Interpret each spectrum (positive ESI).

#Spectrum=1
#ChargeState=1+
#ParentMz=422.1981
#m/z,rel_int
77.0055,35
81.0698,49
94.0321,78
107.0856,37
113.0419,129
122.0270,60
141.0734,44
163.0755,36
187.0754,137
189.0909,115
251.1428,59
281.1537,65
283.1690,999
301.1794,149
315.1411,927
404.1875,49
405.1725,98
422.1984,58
Ranked ion formulas (unconfirmed): C22H32NO5S+ (score 0.60, explains 97%). Under C22H32NO5S+: fragments: 405.1725 C22H29O5S+, 404.1875 C22H30NO4S+, 315.1411 C19H23O2S+, 301.1794 C19H25O3+, 283.1690 C19H23O2+, 281.1537 C19H21O2+, 251.1428 C18H19O+, 189.0909 C12H13O2+, 187.0754 C12H11O2+, 141.0734 C8H13S+, 122.0270 C3H8NO2S+, 113.0419 C6H9S+, 94.0321 C2H8NOS+, 81.0698 C6H9+. Observed at 10.1 min.

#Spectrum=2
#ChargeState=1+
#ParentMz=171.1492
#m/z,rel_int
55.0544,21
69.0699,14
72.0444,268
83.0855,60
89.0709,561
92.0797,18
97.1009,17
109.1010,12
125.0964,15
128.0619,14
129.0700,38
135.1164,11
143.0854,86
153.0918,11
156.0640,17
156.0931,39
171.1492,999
C9H19N2O+; most likely C9H18N2O as [M+H]+. No structure assigned. Observed at 10.5 min.
Structure candidates for C9H18N2O [M+H]+, most likely first: 3-Cyclohexyl-1,1-dimethylurea, CN(C)C(=O)NC1CCCCC1 0.36; not listed 0.64
Peaks: 171.1492 C9H19N2O+ precursor; 89.0709 C3H9N2O+; 83.0855 C6H11+; 72.0444 C3H6NO+

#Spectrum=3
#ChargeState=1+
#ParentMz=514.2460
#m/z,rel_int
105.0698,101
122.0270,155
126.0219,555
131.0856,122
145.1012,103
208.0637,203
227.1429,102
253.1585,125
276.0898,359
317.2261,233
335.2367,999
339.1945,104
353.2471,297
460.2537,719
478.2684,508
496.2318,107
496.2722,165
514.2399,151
Neutral losses: HCl to 478.2684. Small ions: 145.1012 C11H13+, 131.0856 C10H11+, 105.0698 C8H9+. Observed at 10.5 min.

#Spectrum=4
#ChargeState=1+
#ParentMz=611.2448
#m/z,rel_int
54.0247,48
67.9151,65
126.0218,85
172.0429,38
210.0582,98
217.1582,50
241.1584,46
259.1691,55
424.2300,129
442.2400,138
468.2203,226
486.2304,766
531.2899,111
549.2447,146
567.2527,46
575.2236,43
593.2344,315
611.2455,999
Ion formula probably C29H43N2O8S2+. Observed at 10.1 min.
Peaks: 611.2455 C29H43N2O8S2+ precursor; 593.2344 C29H41N2O7S2+; 575.2236 C29H39N2O6S2+; 549.2447 C28H41N2O5S2+; 531.2899 C29H43N2O5S+; 486.2304 C27H36NO5S+; 468.2203 C27H34NO4S+; 442.2400 C26H36NO3S+; 424.2300 C26H34NO2S+; 259.1691 C17H23O2+; 241.1584 C17H21O+; 217.1582 C15H21O+; 210.0582 C10H12NO2S+; 172.0429 C7H10NO2S+; 126.0218 C2H8NO3S+

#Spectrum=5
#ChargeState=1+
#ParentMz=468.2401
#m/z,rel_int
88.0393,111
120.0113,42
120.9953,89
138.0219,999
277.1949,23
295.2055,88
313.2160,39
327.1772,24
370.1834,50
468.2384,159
Ranked ion formulas (unconfirmed): C24H38NO6S+ (score 0.67, explains 97%). Under C24H38NO6S+: main product ions: 370.1834 C22H28NO2S+, 295.2055 C21H27O+, 138.0219 C3H8NO3S+, 120.9953 C3H5O3S+, 120.0113 C3H6NO2S+, 88.0393 C3H6NO2+. Observed at 10.3 min.

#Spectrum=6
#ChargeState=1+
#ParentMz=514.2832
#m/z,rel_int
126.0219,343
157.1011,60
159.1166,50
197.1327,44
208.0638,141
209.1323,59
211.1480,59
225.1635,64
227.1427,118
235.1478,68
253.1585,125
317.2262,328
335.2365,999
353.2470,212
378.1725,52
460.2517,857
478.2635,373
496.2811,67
Tentatively 7-oxo-taurodeoxycholate, CC(CCC(=O)NCCS(=O)(=O)O)C1CCC2C3C(=O)CC4CC(O)CCC4(C)C3CC(O)C12C or a related isomer (C26H43NO7S, [M+H]+). Class: Steroids and steroid derivatives. Observed at 10.3 min.
Structure candidates for C26H43NO7S [M+H]+, most likely first: 7-oxo-taurodeoxycholate, CC(CCC(=O)NCCS(=O)(=O)O)C1CCC2C3C(=O)CC4CC(O)CCC4(C)C3CC(O)C12C 0.33; not listed 0.67
Peaks: 478.2635 C26H40NO5S+; 460.2517 C26H38NO4S+; 353.2470 C24H33O2+; 335.2365 C24H31O+; 317.2262 C24H29+; 253.1585 C18H21O+; 235.1478 C18H19+; 227.1427 C16H19O+; 225.1635 C17H21+; 211.1480 C16H19+; 209.1323 C16H17+; 208.0638 C7H14NO4S+; 197.1327 C15H17+; 159.1166 C12H15+; 157.1011 C12H13+; 126.0219 C2H8NO3S+

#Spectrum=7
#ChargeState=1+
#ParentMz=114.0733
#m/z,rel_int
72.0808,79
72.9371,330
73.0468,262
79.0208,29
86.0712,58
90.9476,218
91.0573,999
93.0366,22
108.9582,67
Unknown. Observed at 10.1 min.

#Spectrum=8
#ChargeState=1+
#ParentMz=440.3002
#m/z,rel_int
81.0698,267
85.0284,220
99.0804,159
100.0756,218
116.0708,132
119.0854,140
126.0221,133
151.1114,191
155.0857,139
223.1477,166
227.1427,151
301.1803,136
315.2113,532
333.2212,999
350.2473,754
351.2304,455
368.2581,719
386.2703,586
Ion formula probably C24H42NO6+. This spectrum alone may not be enough to confirm it. Observed at 10.4 min.
Peaks: 386.2703 C24H36NO3+; 368.2581 C24H34NO2+; 351.2304 C24H31O2+; 350.2473 C24H32NO+; 227.1427 C16H19O+; 223.1477 C17H19+; 155.0857 C12H11+; 151.1114 C10H15O+; 119.0854 C9H11+; 99.0804 C6H11O+; 85.0284 C4H5O2+; 81.0698 C6H9+

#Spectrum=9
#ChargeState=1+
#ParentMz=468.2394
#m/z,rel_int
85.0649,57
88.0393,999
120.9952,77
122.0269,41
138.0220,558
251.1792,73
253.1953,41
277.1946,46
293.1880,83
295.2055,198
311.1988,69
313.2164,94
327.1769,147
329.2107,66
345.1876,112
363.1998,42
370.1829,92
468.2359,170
Small ions: 88.0393 C3H6NO2+, 85.0649 C5H9O+. Observed at 10.4 min.

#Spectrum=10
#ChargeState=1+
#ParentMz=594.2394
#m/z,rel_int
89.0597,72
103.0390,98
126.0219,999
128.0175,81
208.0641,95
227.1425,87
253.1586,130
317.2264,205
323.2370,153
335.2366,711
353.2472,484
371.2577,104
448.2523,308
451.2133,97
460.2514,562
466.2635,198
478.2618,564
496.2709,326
C26H44NO10S2+; most likely C26H43NO10S2 as [M+H]+. No structure assigned. Observed at 10.1 min.
Peaks: 496.2709 C26H42NO6S+; 451.2133 C24H35O6S+; 371.2577 C24H35O3+; 353.2472 C24H33O2+; 335.2366 C24H31O+; 323.2370 C23H31O+; 317.2264 C24H29+; 253.1586 C18H21O+; 227.1425 C16H19O+; 208.0641 C7H14NO4S+; 126.0219 C2H8NO3S+; 103.0390 C4H7O3+; 89.0597 C4H9O2+

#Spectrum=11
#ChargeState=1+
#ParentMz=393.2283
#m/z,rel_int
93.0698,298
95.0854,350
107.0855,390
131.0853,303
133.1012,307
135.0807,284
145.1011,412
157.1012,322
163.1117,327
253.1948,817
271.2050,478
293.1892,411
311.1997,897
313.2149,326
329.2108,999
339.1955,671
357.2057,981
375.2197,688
Ion formula probably C22H33O6+. A better scan would help confirm this. Observed at 10.3 min.
Peaks: 357.2057 C22H29O4+; 339.1955 C22H27O3+; 329.2108 C21H29O3+; 313.2149 C21H29O2+; 311.1997 C21H27O2+; 293.1892 C21H25O+; 271.2050 C19H27O+; 253.1948 C19H25+; 163.1117 C11H15O+; 157.1012 C12H13+; 145.1011 C11H13+; 135.0807 C9H11O+; 133.1012 C10H13+; 131.0853 C10H11+; 107.0855 C8H11+; 95.0854 C7H11+; 93.0698 C7H9+

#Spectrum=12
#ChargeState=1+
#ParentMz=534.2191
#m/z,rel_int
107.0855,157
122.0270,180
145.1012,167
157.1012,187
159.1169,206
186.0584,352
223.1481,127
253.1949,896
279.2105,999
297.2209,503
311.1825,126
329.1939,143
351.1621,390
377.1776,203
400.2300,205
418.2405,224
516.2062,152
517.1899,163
Small ions: 159.1169 C12H15+, 157.1012 C12H13+, 145.1012 C11H13+, 107.0855 C8H11+. Observed at 10.1 min.

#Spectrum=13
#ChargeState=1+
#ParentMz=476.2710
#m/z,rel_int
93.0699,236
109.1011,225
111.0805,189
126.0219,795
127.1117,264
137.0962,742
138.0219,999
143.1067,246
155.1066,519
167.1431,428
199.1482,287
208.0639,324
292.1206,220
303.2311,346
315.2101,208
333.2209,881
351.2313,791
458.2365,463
Ion formula probably C20H38N5O8+. This spectrum alone may not be enough to confirm it. Observed at 10.2 min.
Peaks: 458.2365 C20H34N4O8+•; 303.2311 C18H29N3O+•; 208.0639 C13H8N2O+•; 199.1482 C15H19+; 167.1431 C11H19O+; 155.1066 C9H15O2+; 143.1067 C8H15O2+; 137.0962 C9H13O+; 127.1117 C8H15O+; 111.0805 C7H11O+; 109.1011 C8H13+; 93.0699 C7H9+

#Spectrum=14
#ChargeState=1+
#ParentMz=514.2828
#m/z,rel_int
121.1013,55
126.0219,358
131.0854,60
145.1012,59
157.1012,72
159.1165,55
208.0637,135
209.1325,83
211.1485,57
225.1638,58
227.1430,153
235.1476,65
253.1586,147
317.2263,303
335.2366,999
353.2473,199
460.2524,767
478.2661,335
Tentatively 7-oxo-taurodeoxycholate, CC(CCC(=O)NCCS(=O)(=O)O)C1CCC2C3C(=O)CC4CC(O)CCC4(C)C3CC(O)C12C or a related isomer (C26H43NO7S, [M+H]+). Class: Steroids and steroid derivatives. Observed at 10.4 min.
Structure candidates for C26H43NO7S [M+H]+, most likely first: 7-oxo-taurodeoxycholate, CC(CCC(=O)NCCS(=O)(=O)O)C1CCC2C3C(=O)CC4CC(O)CCC4(C)C3CC(O)C12C 0.33; not listed 0.67
Peaks: 460.2524 C26H38NO4S+; 353.2473 C24H33O2+; 335.2366 C24H31O+; 317.2263 C24H29+; 253.1586 C18H21O+; 235.1476 C18H19+; 227.1430 C16H19O+; 225.1638 C17H21+; 211.1485 C16H19+; 209.1325 C16H17+; 208.0637 C7H14NO4S+; 159.1165 C12H15+; 157.1012 C12H13+; 145.1012 C11H13+; 131.0854 C10H11+; 126.0219 C2H8NO3S+; 121.1013 C9H13+

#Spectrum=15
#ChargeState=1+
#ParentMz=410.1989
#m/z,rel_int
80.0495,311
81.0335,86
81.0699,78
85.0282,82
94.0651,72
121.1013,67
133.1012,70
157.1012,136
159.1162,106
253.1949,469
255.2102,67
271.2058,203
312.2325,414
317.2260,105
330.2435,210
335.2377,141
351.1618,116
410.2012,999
Neutral losses: SO3 to 330.2435. Ranked ion formulas (unconfirmed): C21H32NO5S+ (score 0.71, explains 87%). If right, neutral C21H31NO5S, [M+H]+. Under C21H32NO5S+: main product ions: 351.1618 C19H27O4S+, 330.2435 C21H32NO2+, 312.2325 C21H30NO+, 271.2058 C19H27O+, 255.2102 C19H27+, 253.1949 C19H25+, 159.1162 C12H15+, 157.1012 C12H13+, 133.1012 C10H13+, 121.1013 C9H13+, 94.0651 C6H8N+, 85.0282 C4H5O2+, 81.0699 C6H9+, 81.0335 C5H5O+, 80.0495 C5H6N+. Observed at 10.3 min.

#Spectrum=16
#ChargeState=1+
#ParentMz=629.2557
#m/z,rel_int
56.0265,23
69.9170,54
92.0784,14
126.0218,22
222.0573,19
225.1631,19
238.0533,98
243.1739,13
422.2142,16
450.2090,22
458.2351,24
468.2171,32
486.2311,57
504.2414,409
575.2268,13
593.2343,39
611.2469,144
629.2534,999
Ion formula probably C29H45N2O9S2+. This ion alone may not settle the call. Observed at 10.1 min.
Peaks: 629.2534 C29H45N2O9S2+ precursor; 611.2469 C29H43N2O8S2+; 593.2343 C29H41N2O7S2+; 504.2414 C27H38NO6S+; 486.2311 C27H36NO5S+; 458.2351 C26H36NO4S+; 450.2090 C27H32NO3S+; 238.0533 C11H12NO3S+; 225.1631 C17H21+; 222.0573 C11H12NO2S+; 126.0218 C2H8NO3S+

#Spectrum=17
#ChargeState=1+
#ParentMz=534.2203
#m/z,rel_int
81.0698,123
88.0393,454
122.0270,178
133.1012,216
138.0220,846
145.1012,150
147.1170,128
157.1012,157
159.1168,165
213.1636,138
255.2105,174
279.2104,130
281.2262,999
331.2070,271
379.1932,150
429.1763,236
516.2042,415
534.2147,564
Small ions: 159.1168 C12H15+, 157.1012 C12H13+, 147.1170 C11H15+, 145.1012 C11H13+, 133.1012 C10H13+, 88.0393 C3H6NO2+, 81.0698 C6H9+. Observed at 10.4 min.

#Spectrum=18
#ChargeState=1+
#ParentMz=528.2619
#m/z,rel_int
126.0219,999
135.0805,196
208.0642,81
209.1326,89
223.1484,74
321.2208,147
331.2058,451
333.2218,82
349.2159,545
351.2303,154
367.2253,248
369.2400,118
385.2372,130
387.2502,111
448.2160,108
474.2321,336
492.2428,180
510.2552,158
Ion formula probably C26H42NO8S+. Observed at 10.5 min.
Peaks: 492.2428 C26H38NO6S+; 474.2321 C26H36NO5S+; 448.2160 C24H34NO5S+; 385.2372 C24H33O4+; 367.2253 C24H31O3+; 351.2303 C24H31O2+; 349.2159 C24H29O2+; 333.2218 C24H29O+; 331.2058 C24H27O+; 321.2208 C23H29O+; 223.1484 C17H19+; 209.1326 C16H17+; 208.0642 C7H14NO4S+; 135.0805 C9H11O+; 126.0219 C2H8NO3S+

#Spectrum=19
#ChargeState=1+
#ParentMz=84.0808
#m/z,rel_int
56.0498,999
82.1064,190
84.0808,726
The ion is C5H10N+. A better scan would help confirm this. Observed at 10.3 min.
Structure candidates for C5H9N [M+H]+, most likely first: Pentanenitrile, CCCCC#N 0.11; 2-Methylbutyronitrile, CCC(C)C#N 0.04; not listed 0.85
Peaks: 84.0808 C5H10N+ precursor; 56.0498 C3H6N+

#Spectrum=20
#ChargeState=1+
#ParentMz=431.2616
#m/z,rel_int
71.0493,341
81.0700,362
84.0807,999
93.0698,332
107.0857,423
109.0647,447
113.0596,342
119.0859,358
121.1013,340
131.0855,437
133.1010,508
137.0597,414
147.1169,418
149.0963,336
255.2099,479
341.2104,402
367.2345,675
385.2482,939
Small ions: 149.0963 C10H13O+, 147.1169 C11H15+, 133.1010 C10H13+, 131.0855 C10H11+, 121.1013 C9H13+, 119.0859 C9H11+, 113.0596 C6H9O2+, 109.0647 C7H9O+, 107.0857 C8H11+, 93.0698 C7H9+, 84.0807 C5H10N+, 81.0700 C6H9+, 71.0493 C4H7O+. Observed at 10.5 min.

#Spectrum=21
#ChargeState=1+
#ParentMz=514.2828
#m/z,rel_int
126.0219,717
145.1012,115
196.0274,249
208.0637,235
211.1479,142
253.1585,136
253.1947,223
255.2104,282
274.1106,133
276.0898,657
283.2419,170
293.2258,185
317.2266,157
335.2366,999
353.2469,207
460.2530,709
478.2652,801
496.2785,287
C26H44NO7S+; most likely C26H43NO7S as [M+H]+. No structure assigned. Class: Steroids and steroid derivatives. Observed at 10.1 min.
Structure candidates for C26H43NO7S [M+H]+, most likely first: 7-oxo-taurodeoxycholate, CC(CCC(=O)NCCS(=O)(=O)O)C1CCC2C3C(=O)CC4CC(O)CCC4(C)C3CC(O)C12C 0.07; CC(CCC(=O)NCCS(=O)(=O)O)C1CCC2C3C(=O)C(O)C4CC(O)CCC4(C)C3CCC12C (in silico) 0.06; not listed 0.87
Peaks: 460.2530 C26H38NO4S+; 353.2469 C24H33O2+; 335.2366 C24H31O+; 317.2266 C24H29+; 283.2419 C21H31+; 276.0898 C11H18NO5S+; 274.1106 C12H20NO4S+; 255.2104 C19H27+; 253.1947 C19H25+; 253.1585 C18H21O+; 211.1479 C16H19+; 208.0637 C7H14NO4S+; 196.0274 C5H10NO5S+; 145.1012 C11H13+; 126.0219 C2H8NO3S+

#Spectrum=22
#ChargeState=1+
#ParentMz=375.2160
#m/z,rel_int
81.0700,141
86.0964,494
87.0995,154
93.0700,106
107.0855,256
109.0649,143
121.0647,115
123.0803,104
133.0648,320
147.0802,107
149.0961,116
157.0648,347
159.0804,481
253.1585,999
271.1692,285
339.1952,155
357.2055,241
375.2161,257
Neutral losses: H2O to 357.2055, 2 H2O to 339.1952. Small ions: 149.0961 C10H13O+, 123.0803 C8H11O+, 121.0647 C8H9O+, 109.0649 C7H9O+, 107.0855 C8H11+, 93.0700 C7H9+, 86.0964 C5H12N+, 81.0700 C6H9+. Observed at 10.1 min.

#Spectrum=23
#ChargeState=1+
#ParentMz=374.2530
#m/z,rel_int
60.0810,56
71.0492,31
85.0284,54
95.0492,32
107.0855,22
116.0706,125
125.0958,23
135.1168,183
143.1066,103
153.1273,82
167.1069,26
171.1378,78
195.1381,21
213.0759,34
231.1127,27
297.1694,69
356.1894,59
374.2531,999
C19H36NO6+; most likely C19H35NO6 as [M+H]+. No structure assigned. Observed at 10.3 min.
Peaks: 374.2531 C19H36NO6+ precursor; 297.1694 C16H25O5+; 195.1381 C12H19O2+; 171.1378 C10H19O2+; 167.1069 C10H15O2+; 153.1273 C10H17O+; 143.1066 C8H15O2+; 135.1168 C10H15+; 125.0958 C8H13O+; 116.0706 C5H10NO2+; 107.0855 C8H11+; 95.0492 C6H7O+; 85.0284 C4H5O2+; 71.0492 C4H7O+; 60.0810 C3H10N+

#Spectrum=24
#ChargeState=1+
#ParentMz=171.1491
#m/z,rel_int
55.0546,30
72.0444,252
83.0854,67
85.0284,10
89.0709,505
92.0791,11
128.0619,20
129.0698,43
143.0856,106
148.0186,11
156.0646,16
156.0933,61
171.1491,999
C9H19N2O+; most likely C9H18N2O as [M+H]+. No structure assigned. Observed at 10.4 min.
Structure candidates for C9H18N2O [M+H]+, most likely first: 3-Cyclohexyl-1,1-dimethylurea, CN(C)C(=O)NC1CCCCC1 0.36; not listed 0.64
Peaks: 171.1491 C9H19N2O+ precursor; 89.0709 C3H9N2O+; 83.0854 C6H11+; 72.0444 C3H6NO+; 55.0546 C4H7+

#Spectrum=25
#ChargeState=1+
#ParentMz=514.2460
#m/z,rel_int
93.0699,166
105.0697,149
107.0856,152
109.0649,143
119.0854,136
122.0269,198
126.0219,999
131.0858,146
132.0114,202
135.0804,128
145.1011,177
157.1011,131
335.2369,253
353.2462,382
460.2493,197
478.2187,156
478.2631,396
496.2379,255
Small ions: 157.1011 C12H13+, 145.1011 C11H13+, 135.0804 C9H11O+, 131.0858 C10H11+, 119.0854 C9H11+, 109.0649 C7H9O+, 107.0856 C8H11+, 105.0697 C8H9+, 93.0699 C7H9+. Observed at 10.1 min.

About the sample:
Sample origin: Homo sapiens
Preparation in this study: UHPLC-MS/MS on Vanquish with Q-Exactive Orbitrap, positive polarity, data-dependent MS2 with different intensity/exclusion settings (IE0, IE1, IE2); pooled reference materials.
Run details: material: meconium; method: LC-MS/MS positive, data-dependent MS2 setting IE0
Dataset: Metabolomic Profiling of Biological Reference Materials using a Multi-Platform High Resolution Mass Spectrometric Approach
